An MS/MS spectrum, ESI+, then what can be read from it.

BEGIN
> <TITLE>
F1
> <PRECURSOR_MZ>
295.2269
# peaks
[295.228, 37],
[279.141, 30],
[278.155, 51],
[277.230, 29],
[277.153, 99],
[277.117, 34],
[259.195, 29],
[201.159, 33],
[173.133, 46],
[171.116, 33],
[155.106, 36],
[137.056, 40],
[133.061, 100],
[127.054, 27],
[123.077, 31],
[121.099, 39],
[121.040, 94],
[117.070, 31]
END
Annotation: Tentative composition C18H31O3+. This scan alone may not settle the call. Some main peaks are unassigned, so the spectrum may be mixed. tR 185 s.
